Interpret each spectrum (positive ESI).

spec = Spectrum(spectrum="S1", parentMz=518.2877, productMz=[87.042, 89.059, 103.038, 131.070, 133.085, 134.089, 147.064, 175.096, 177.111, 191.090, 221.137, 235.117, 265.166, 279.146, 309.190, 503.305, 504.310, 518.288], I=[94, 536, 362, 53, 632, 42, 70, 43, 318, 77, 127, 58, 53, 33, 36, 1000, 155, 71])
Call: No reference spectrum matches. No formula scored well. Small ions: 103.038 C4H7O3+, 89.059 C4H9O2+. It comes off at 178 s.

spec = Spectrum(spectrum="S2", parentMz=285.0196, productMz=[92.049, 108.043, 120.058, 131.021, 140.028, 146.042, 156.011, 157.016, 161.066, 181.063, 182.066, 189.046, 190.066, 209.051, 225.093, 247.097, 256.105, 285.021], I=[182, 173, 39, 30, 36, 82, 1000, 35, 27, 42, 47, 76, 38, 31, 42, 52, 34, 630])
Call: [M+H]+ of C10H9ClN4O2S; probably Sulfachloropyridazine, Nc1ccc(S(=O)(=O)Nc2ccc(Cl)nn2)cc1 or a near isomer. Likely class: Benzene and substituted derivatives. This scan alone may not settle the call. Confidence 0.86. It comes off at 178 s.
Structure candidates for C10H9ClN4O2S [M+H]+, most likely first: Sulfaclozine, Nc1ccc(S(=O)(=O)Nc2cncc(Cl)n2)cc1 (30%) | Sulfachloropyridazine, Nc1ccc(S(=O)(=O)Nc2ccc(Cl)nn2)cc1 (26%) | other (44%)

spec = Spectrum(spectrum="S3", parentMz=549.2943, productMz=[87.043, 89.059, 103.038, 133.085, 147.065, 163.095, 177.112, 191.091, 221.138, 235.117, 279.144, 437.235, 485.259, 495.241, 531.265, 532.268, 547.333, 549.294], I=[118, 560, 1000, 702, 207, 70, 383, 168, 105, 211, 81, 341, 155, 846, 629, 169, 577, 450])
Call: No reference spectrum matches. No formula scored well. Small ions: 103.038 C4H7O3+, 89.059 C4H9O2+, 87.043 C4H7O2+. It comes off at 180 s.

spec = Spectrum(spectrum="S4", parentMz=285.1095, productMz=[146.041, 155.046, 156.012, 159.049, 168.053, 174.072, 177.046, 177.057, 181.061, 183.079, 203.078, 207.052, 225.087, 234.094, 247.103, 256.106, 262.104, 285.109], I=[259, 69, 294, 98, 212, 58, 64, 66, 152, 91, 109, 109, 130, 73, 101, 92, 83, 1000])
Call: Best ion formula, uncertain: C15H18NaO4+. This scan alone may not settle the call. It comes off at 180 s.

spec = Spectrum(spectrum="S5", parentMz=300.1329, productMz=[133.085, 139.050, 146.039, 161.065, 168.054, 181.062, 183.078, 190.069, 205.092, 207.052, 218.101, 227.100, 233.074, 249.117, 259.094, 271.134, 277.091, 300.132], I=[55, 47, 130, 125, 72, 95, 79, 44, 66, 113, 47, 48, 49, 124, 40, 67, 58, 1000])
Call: Best ion formula, uncertain: C16H18N3O3+. This scan alone may not settle the call. It comes off at 183 s.

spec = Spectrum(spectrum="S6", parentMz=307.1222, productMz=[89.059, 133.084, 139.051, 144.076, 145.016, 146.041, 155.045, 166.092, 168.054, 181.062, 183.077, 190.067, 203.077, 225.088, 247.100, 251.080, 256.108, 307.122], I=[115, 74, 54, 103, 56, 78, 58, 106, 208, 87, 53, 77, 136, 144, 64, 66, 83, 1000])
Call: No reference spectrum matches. No formula scored well. Precursor loses C2H4O2 to 247.100. Small ions: 144.076 C5H10N3O2+, 89.059 C4H9O2+. It comes off at 185 s.

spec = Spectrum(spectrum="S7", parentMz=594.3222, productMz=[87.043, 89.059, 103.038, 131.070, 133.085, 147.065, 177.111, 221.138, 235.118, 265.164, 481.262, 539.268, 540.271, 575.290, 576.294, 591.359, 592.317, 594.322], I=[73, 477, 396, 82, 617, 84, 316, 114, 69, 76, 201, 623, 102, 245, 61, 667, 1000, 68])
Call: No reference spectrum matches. No formula scored well. Small ions: 103.038 C4H7O3+, 89.059 C4H9O2+. It comes off at 185 s.

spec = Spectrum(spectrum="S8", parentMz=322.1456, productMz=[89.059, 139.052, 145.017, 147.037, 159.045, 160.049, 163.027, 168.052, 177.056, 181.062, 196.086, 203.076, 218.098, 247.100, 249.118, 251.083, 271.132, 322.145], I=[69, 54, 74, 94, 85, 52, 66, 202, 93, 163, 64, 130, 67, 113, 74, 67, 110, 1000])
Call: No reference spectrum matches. No formula scored well. Small ions: 89.059 C4H9O2+. It comes off at 186 s.

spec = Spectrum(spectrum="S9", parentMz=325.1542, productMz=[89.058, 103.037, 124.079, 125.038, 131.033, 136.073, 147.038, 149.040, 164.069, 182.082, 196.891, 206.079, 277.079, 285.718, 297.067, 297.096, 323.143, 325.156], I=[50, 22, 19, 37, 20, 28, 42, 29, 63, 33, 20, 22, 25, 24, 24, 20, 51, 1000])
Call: Best ion formula, uncertain: C19H21N2O3+. This scan alone may not settle the call. It comes off at 186 s.

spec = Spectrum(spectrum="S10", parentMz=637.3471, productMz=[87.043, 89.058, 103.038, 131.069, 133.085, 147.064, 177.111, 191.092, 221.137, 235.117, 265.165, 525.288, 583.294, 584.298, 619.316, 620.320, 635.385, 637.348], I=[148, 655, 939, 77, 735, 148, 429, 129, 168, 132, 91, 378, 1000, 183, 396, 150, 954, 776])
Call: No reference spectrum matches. No formula scored well. Small ions: 103.038 C4H7O3+, 89.058 C4H9O2+, 87.043 C4H7O2+. It comes off at 188 s.

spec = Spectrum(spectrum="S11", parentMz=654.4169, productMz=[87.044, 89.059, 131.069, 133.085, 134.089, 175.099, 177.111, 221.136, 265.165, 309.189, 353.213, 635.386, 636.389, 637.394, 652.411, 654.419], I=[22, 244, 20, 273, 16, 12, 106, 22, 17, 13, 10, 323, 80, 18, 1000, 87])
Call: Tentatively HO-PEG14-OH, OCCOCCOCCOCCOCCOCCOCCOCCOCCOCCOCCOCCOCCOCCO (C28H58O15, [M+NH4]+). What was isolated is the M+2 isotope of that ion. Confidence 0.68. It comes off at 189 s.

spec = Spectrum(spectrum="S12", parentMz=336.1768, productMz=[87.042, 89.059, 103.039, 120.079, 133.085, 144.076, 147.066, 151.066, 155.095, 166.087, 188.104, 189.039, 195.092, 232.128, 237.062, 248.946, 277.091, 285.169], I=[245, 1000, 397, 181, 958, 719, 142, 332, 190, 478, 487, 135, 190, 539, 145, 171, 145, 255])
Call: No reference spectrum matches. Tentative formulas, best first: C13H26N3O7+ 0.11. Small ions: 103.039 C4H7O3+, 89.059 C4H9O2+. It comes off at 191 s.

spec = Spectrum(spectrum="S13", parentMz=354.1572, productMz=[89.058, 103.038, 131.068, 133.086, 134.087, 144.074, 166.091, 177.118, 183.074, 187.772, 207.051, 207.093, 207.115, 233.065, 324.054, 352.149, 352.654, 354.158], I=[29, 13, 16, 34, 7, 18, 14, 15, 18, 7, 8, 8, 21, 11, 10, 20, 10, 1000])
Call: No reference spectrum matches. No formula scored well. Small ions: 133.086 C6H13O3+, 103.038 C4H7O3+. It comes off at 193 s.

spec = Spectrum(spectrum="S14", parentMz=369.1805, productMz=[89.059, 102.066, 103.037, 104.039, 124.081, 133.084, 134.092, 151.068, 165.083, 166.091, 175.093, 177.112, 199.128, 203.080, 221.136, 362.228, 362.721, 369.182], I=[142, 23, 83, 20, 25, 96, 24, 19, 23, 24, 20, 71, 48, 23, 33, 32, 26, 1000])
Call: Ion formula C21H25N2O4+; adduct and structure open. This scan alone may not settle the call. It comes off at 195 s.

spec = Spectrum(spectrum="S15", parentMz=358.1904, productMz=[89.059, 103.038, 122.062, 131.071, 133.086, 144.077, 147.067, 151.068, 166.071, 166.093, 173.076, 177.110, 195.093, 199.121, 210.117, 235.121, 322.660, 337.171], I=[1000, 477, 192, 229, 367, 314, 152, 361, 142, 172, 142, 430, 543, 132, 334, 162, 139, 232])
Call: Likely magnesium adduct ion: MgC10H30N4O8+. Confidence 0.50. It comes off at 196 s.

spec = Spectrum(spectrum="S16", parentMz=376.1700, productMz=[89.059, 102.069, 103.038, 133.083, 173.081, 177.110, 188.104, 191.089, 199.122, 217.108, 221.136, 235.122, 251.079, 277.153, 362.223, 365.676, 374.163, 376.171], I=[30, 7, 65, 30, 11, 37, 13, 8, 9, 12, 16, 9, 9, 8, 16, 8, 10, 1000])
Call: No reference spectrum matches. No formula scored well. Small ions: 103.038 C4H7O3+, 89.059 C4H9O2+. It comes off at 197 s.

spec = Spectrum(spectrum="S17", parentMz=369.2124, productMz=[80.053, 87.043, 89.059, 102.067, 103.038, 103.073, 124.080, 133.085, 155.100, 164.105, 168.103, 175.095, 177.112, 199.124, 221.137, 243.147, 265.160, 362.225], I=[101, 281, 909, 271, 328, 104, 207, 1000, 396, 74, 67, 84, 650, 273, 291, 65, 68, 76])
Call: Likely magnesium adduct ion: MgC15H36NO5Cl+. Confidence 0.52. It comes off at 198 s.

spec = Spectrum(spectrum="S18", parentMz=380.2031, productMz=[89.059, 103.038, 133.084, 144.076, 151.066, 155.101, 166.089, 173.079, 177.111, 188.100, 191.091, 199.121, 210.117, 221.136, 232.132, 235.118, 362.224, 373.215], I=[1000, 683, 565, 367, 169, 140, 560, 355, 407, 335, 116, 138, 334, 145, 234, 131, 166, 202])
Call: Likely magnesium adduct ion: MgC17H30N3O5+. Confidence 0.62. It comes off at 199 s.

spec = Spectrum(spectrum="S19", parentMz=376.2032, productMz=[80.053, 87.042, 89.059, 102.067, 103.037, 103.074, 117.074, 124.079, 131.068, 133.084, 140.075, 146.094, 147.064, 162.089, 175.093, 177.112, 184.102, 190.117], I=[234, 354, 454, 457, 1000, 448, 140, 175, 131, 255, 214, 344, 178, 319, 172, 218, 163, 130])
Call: Likely magnesium adduct ion: MgC13H33N2O7Na+. Confidence 0.59. It comes off at 200 s.

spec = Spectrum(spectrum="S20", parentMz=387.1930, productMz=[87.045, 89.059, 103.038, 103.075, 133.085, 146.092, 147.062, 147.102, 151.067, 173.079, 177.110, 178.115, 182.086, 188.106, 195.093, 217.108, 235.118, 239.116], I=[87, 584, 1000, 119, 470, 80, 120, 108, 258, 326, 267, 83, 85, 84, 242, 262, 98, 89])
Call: Likely magnesium adduct ion: MgC17H33NO5S+. Confidence 0.57. It comes off at 200 s.

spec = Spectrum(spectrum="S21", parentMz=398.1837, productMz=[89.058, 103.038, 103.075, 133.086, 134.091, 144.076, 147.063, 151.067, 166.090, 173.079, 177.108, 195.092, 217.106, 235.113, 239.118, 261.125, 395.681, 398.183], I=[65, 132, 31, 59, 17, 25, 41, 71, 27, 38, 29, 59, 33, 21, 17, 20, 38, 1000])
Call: Likely magnesium adduct ion: MgC18H32NO5S+. Confidence 0.53. It comes off at 201 s.

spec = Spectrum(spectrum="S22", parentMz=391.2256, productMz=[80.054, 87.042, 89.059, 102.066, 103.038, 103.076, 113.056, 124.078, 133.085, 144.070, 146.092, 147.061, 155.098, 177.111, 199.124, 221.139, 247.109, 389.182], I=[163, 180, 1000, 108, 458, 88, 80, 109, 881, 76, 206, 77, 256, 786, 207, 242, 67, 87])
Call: Likely magnesium adduct ion: MgC14H36N2O7Na+. Confidence 0.58. It comes off at 202 s.

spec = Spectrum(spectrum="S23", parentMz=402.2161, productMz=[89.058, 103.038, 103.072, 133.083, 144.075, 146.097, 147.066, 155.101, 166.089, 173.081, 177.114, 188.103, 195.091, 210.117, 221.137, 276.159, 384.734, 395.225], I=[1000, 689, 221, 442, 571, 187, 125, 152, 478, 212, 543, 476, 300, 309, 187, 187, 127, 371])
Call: Likely magnesium adduct ion: MgC12H34N4O9+. Confidence 0.68. It comes off at 202 s.

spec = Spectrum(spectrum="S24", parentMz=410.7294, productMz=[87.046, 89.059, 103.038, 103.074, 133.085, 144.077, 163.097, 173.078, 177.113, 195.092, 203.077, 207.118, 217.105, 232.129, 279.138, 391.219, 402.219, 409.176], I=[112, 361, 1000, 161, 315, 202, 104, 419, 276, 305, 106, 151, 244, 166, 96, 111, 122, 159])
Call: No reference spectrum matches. No formula scored well. Small ions: 103.038 C4H7O3+, 89.059 C4H9O2+. It comes off at 203 s.

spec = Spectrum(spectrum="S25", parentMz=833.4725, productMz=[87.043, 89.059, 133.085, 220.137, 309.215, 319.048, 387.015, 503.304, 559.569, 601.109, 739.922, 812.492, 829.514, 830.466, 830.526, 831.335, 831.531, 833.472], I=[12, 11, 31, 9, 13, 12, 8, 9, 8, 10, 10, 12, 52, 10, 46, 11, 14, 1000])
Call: Best ion formula, uncertain: C36H74NaO19+. Another ion of the same compound would help confirm this. It comes off at 203 s.

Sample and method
Species: Homo sapiens
Instrument: maXis
Preparation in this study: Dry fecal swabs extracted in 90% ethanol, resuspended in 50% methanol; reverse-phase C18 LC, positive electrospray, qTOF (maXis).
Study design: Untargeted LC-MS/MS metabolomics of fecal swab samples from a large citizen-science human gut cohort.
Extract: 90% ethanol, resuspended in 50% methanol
Material: feces
Clinical group: healthy
Study: AmericanGut3K dataset
Keywords: Fecal
